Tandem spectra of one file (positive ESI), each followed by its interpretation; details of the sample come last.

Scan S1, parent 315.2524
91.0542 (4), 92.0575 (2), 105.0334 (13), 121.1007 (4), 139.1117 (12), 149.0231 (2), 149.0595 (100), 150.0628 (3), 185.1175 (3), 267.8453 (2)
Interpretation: Tentative composition C18H35O4+. The call may need more than this one scan. Retention time: 718 s.

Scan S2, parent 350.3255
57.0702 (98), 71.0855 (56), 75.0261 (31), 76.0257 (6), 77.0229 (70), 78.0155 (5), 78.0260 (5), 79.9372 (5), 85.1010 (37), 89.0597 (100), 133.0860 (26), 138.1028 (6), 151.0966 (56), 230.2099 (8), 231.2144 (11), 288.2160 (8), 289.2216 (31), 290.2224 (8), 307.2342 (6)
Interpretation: [M+NH4]+ of C19H40O4; a weak lead is 2-[2-(2-tridecoxyethoxy)ethoxy]ethanol, CCCCCCCCCCCCCOCCOCCOCCO or something close to it. Confidence 0.66. Retention time: 683 s.
Possible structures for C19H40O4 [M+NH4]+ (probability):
2-[2-(2-tridecoxyethoxy)ethoxy]ethanol, CCCCCCCCCCCCCOCCOCCOCCO, p=0.66
2-[2-[2-(11-methyldodecoxy)ethoxy]ethoxy]ethanol, CC(C)CCCCCCCCCCOCCOCCOCCO, p=0.04
something else, p=0.30
Assigned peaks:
57.0702 C4H9+
71.0855 C5H11+
77.0229 C2H5O3+
85.1010 C6H13+
151.0966 C6H15O4+ (C13H29N lost)

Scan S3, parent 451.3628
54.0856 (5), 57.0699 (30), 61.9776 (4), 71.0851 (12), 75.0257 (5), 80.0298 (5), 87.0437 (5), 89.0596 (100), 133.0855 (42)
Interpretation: [M+H]+ of C24H50O7; a weak lead is Hexaethylene glycol monododecyl ether, CCCCCCCCCCCCOCCOCCOCCOCCOCCOCCO or something close to it. Likely class: Organooxygen compounds. Confidence 0.54. Retention time: 682 s.
Possible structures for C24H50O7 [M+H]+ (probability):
Hexaethylene glycol monododecyl ether, CCCCCCCCCCCCOCCOCCOCCOCCOCCOCCO, p=0.54
something else, p=0.46
Assigned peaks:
57.0699 C4H9+
71.0851 C5H11+
87.0437 C4H7O2+

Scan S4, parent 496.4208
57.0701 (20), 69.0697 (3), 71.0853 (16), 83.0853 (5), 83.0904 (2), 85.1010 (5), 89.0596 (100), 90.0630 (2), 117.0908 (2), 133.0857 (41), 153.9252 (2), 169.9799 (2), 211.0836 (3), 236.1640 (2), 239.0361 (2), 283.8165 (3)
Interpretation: [M+NH4]+ of C26H54O7; a weak lead is 3,6,9,12,15,18-Hexaoxadotriacontan-1-ol, CCCCCCCCCCCCCCOCCOCCOCCOCCOCCOCCO or something close to it. Likely class: Organooxygen compounds. Confidence 0.57. Retention time: 720 s.
Possible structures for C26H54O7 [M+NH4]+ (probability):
3,6,9,12,15,18-Hexaoxadotriacontan-1-ol, CCCCCCCCCCCCCCOCCOCCOCCOCCOCCOCCO, p=0.57
something else, p=0.43
Assigned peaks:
57.0701 C4H9+
71.0853 C5H11+
83.0853 C6H11+
85.1010 C6H13+

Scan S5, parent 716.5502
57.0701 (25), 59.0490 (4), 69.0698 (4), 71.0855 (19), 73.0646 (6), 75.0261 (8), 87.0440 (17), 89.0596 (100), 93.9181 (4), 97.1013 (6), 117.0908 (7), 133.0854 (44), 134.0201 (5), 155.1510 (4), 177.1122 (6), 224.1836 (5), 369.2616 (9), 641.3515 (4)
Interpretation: [M+NH4]+ of C36H74O12; a weak lead is CCCCCCCCCCCCCCOCCOCCOCCOCCOCCOCCOCCOCCOCCOCCOCCO or something close to it. Confidence 0.55. Retention time: 708 s.
Possible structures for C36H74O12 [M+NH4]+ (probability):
CCCCCCCCCCCCCCOCCOCCOCCOCCOCCOCCOCCOCCOCCOCCOCCO, p=0.55
something else, p=0.45
Assigned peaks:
57.0701 C4H9+
59.0490 C3H7O+
71.0855 C5H11+
73.0646 C4H9O+
87.0440 C4H7O2+
89.0596 C4H9O2+
97.1013 C7H13+
117.0908 C6H13O2+
133.0854 C6H13O3+
177.1122 C8H17O4+
369.2616 C21H37O5+

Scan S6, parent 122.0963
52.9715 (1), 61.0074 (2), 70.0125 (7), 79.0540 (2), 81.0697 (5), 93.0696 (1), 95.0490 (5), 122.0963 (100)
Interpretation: The ion is C8H12N+. Possibly formed in the source. Retention time: 691 s.

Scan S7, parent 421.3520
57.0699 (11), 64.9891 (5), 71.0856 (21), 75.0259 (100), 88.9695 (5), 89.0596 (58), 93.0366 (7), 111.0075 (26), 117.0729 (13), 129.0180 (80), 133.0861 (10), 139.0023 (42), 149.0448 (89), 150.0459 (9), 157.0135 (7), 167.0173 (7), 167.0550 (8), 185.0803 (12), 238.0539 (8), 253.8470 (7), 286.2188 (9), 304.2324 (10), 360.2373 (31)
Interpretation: The ion is C23H49O6+. This ion alone may not settle the call. Retention time: 688 s.

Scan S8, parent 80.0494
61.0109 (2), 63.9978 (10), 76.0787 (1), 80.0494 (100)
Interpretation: Tentative composition C5H6N+. Retention time: 701 s.

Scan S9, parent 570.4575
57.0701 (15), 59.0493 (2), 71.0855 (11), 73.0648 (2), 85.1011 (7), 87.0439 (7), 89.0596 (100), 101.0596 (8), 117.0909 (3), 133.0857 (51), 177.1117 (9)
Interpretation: [M+NH4]+ of C29H60O9; a weak lead is CCCCCCCCCCCCCOCCOCCOCCOCCOCCOCCOCCOCCO or something close to it. Likely class: Organooxygen compounds. Confidence 0.54. Retention time: 688 s.
Possible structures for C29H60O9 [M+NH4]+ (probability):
CCCCCCCCCCCCCOCCOCCOCCOCCOCCOCCOCCOCCO, p=0.54
CC(C)CCCCCCCCCCOCCOCCOCCOCCOCCOCCOCCOCCO, p=0.05
CCCCCCCCCCCC(C)OCCOCCOCCOCCOCCOCCOCCOCCO, p=0.04
something else, p=0.37
Assigned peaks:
57.0701 C4H9+
71.0855 C5H11+
85.1011 C6H13+
87.0439 C4H7O2+
89.0596 C4H9O2+
101.0596 C5H9O2+
133.0857 C6H13O3+
177.1117 C8H17O4+

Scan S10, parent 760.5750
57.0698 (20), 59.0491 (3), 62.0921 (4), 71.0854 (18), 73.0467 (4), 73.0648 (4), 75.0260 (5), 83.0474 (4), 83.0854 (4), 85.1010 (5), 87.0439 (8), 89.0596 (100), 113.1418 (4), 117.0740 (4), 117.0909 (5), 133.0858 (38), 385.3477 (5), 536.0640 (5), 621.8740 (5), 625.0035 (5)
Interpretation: Ion C38H82NO13+, likely [M+NH4]+ of C38H78O13; structure open. Confidence 0.75. Retention time: 709 s.
Possible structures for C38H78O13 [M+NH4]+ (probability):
CCCCCCCCCCCCCCOCCOCCOCCOCCOCCOCCOCCOCCOCCOCCOCCOCCO, p=0.30
something else, p=0.70
Assigned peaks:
57.0698 C4H9+
71.0854 C5H11+
83.0854 C6H11+
85.1010 C6H13+
87.0439 C4H7O2+
89.0596 C4H9O2+
117.0909 C6H13O2+
133.0858 C6H13O3+
385.3477 C27H45O+

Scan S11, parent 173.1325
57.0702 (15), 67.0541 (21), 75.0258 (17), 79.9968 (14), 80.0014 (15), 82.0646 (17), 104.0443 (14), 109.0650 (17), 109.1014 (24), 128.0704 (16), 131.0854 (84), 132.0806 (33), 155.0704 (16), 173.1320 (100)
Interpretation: Tentative composition C13H17+. Retention time: 696 s.

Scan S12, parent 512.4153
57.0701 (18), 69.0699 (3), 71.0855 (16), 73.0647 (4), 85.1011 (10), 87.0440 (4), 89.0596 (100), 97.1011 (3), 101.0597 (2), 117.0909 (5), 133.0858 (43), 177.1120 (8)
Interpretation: [M+NH4]+ of C26H54O8; a weak lead is Dodecylheptaglycol, CCCCCCCCCCCCOCCOCCOCCOCCOCCOCCOCCO or something close to it. Likely class: Organooxygen compounds. Confidence 0.53. Retention time: 681 s.
Possible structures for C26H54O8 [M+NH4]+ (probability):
Dodecylheptaglycol, CCCCCCCCCCCCOCCOCCOCCOCCOCCOCCOCCO, p=0.53
something else, p=0.47
Assigned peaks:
57.0701 C4H9+
71.0855 C5H11+
85.1011 C6H13+
87.0440 C4H7O2+
89.0596 C4H9O2+
117.0909 C6H13O2+
133.0858 C6H13O3+
177.1120 C8H17O4+

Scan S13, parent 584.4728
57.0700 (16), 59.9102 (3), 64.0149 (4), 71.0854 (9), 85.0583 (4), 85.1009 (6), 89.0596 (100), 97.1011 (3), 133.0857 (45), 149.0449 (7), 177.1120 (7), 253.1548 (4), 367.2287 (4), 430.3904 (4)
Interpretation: [M+NH4]+ of C30H62O9; a weak lead is CCCCCCCCCCCCCCOCCOCCOCCOCCOCCOCCOCCOCCO or something close to it. Likely class: Organooxygen compounds. Confidence 0.59. Retention time: 720 s.
Possible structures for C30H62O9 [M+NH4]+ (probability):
CCCCCCCCCCCCCCOCCOCCOCCOCCOCCOCCOCCOCCO, p=0.59
something else, p=0.41
Assigned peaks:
57.0700 C4H9+
71.0854 C5H11+
85.1009 C6H13+
89.0596 C4H9O2+
133.0857 C6H13O3+
149.0449 C5H9O5+
177.1120 C8H17O4+

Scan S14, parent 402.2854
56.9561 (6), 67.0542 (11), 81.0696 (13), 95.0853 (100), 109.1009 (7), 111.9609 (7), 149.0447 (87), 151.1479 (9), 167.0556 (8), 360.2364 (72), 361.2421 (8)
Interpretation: Low-mass fragments fit 151.1479 C11H19+, 109.1009 C8H13+, 95.0853 C7H11+, 81.0696 C6H9+, 67.0542 C5H7+. Retention time: 713 s.

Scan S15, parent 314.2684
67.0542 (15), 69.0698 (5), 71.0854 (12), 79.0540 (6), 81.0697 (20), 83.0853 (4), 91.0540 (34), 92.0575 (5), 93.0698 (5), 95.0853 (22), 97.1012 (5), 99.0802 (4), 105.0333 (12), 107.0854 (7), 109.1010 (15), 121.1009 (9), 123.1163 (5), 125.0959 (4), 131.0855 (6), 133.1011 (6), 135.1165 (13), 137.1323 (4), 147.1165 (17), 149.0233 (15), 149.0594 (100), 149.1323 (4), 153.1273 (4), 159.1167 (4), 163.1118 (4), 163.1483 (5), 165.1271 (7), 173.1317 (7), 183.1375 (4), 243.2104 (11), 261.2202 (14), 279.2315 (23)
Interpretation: The ion is C18H36NO3+. Confidence 1.00. Retention time: 681 s.
Assigned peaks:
67.0542 C5H7+
69.0698 C5H9+
71.0854 C5H11+
79.0540 C6H7+
81.0697 C6H9+
91.0540 C7H7+
93.0698 C7H9+
95.0853 C7H11+
97.1012 C7H13+
105.0333 C7H5O+
107.0854 C8H11+
109.1010 C8H13+
121.1009 C9H13+ (C9H23NO3 lost)
123.1163 C9H15+ (C9H21NO3 lost)
125.0959 C8H13O+ (C10H23NO2 lost)
131.0855 C10H11+ (C8H25NO3 lost)
133.1011 C10H13+ (C8H23NO3 lost)
135.1165 C10H15+ (C8H21NO3 lost)
147.1165 C11H15+ (C7H21NO3 lost)
153.1273 C10H17O+ (C8H19NO2 lost)
159.1167 C12H15+ (C6H21NO3 lost)
163.1483 C12H19+ (C6H17NO3 lost)
165.1271 C11H17O+ (C7H19NO2 lost)
243.2104 C18H27+ (H9NO3 lost)
261.2202 C18H29O+ (2 H2O + NH3 lost)
279.2315 C18H31O2+ (H2O + NH3 lost)

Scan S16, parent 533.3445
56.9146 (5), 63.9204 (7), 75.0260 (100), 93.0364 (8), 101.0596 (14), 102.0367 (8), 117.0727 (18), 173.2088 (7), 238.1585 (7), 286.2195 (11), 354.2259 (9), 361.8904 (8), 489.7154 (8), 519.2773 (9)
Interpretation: The ion is C26H54KO8+. This ion alone may not settle the call. Some main peaks are unassigned, so the spectrum may be mixed. Retention time: 681 s.

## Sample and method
Listed for the study as a whole: Bacteria, Fungi
Instrument: Q Exactive Plus
This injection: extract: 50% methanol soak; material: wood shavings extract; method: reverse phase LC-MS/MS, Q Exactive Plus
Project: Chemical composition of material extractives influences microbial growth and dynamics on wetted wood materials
Keywords: metabolomics, built environment, wood
